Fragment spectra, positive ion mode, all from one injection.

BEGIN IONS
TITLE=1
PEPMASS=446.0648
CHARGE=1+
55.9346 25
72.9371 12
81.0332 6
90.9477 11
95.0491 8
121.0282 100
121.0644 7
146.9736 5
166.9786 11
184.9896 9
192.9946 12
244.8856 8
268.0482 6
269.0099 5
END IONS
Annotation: Small ions: 121.0644 C8H9O+, 95.0491 C6H7O+, 81.0332 C5H5O+. Candidate ion formulas, none certain: C19H16N3O8S+ (74% of fragment height). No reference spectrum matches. Retention 2.1 min.

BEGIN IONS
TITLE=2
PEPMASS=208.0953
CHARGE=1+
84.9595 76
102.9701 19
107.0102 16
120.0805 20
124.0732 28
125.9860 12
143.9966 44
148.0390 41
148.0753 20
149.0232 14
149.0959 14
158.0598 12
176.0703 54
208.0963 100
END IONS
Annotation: Neutral losses: CH4O to 176.0703, C3H9N to 149.0232, C2H4O2 to 148.0753. Small ions: 149.0959 C10H13O+, 120.0805 C8H10N+. Formula: undetermined. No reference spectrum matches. Retention 2.0 min.

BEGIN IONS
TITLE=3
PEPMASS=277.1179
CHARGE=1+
84.0443 19 C4H6NO+
120.0806 100 C8H10N+
121.0282 58 C7H5O2+
163.1482 13
203.0700 15 C12H11O3+ (C2H6N2O lost)
213.0063 17
218.9767 11
231.0144 11
231.0648 39 C13H11O4+ (CH6N2 lost)
231.1126 55 C13H15N2O2+ (CH2O2 lost)
233.0804 15 C13H13O4+ (CH4N2 lost)
259.0596 55
259.1071 43 C14H15N2O3+ (H2O lost)
277.1142 14
END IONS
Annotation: [M+H]+ of C14H16N2O4; a weak lead is 3-(5-benzyl-3,6-dioxopiperazin-2-yl)propanoic acid, O=C(O)CCC1NC(=O)C(Cc2ccccc2)NC1=O or something close to it. Retention 2.1 min.
Structure candidates for C14H16N2O4 [M+H]+, most likely first: 3-(5-benzyl-3,6-dioxopiperazin-2-yl)propanoic acid, O=C(O)CCC1NC(=O)C(Cc2ccccc2)NC1=O (0.59); something else (0.41)

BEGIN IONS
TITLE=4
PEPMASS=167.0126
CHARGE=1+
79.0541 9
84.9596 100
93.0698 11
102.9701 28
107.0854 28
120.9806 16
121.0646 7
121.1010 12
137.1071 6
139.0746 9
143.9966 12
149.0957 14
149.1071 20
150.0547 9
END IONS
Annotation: Likely calcium adduct ion: CaC5H7N2O2+. Retention 2.1 min.

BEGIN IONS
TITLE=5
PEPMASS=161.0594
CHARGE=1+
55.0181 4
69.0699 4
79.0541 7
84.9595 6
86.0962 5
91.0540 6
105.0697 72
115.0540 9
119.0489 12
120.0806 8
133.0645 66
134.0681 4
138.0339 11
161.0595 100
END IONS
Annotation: Neutral losses: CO to 133.0645, C2H2O to 119.0489, CH2O2 to 115.0540. Candidate ion formulas, none certain: C10H9O2+ (63% of fragment height). Assuming C10H9O2+: fragment formulas: 133.0645 C9H9O+, 119.0489 C8H7O+, 115.0540 C9H7+, 105.0697 C8H9+, 91.0540 C7H7+, 79.0541 C6H7+, 55.0181 C3H3O+. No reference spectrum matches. Retention 2.1 min.

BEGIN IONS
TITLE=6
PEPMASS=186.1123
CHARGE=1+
57.0701 100 C4H9+
81.0698 19 C6H9+
85.0283 53 C4H5O2+
85.0647 13 C5H9O+
95.0854 24 C7H11+ (C2H5NO3 lost)
102.0548 90 C4H8NO2+ (C5H8O lost)
102.0912 96 C5H12NO+ (C4H4O2 lost)
121.1010 16
123.0802 31 C8H11O+ (CH5NO2 lost)
139.0752 28 C8H11O2+ (CH5NO lost)
141.0907 27 C8H13O2+ (CH3NO lost)
151.0751 12 C9H11O2+ (H2O + NH3 lost)
167.0699 13
167.1062 15
END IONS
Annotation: Likely formula C9H15NO3 ([M+H]+, ion C9H16NO3+). Retention 2.0 min.
Structure candidates for C9H15NO3 [M+H]+, most likely first: CC(=O)CC(=O)NC(=O)CC(C)C (in silico) (0.07); 2-methyl-N-(3-oxobutanoyl)butanamide, CCC(C)C(=O)NC(=O)CC(C)=O (0.06); N-(3-oxobutanoyl)pentanamide, CCCCC(=O)NC(=O)CC(C)=O (0.04); something else (0.83)

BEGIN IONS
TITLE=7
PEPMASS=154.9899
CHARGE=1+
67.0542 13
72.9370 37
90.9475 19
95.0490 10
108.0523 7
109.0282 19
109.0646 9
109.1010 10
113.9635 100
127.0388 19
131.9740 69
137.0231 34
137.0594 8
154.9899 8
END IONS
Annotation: Likely iron adduct ion: FeC4H7N2O+. Retention 2.1 min.

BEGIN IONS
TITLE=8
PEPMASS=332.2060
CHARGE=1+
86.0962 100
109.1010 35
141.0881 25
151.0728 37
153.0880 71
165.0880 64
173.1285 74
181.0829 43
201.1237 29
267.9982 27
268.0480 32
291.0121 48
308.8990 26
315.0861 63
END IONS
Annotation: Best ion formula, uncertain: C16H30NO6+. A better scan would help confirm this. Much of the strong signal is not assigned to this ion. Retention 2.1 min.

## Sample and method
Organism or sample type: Alternaria
Acquired on: Q Exactive
Preparation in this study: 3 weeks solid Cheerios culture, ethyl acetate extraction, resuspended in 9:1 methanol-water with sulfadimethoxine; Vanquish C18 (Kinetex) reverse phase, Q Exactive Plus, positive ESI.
Material: fungal culture extract
Extract: ethyl acetate
Method: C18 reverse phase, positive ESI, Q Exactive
Time: 3 weeks
Data set: Chemical and Genetic Fungal Diversity
Accession: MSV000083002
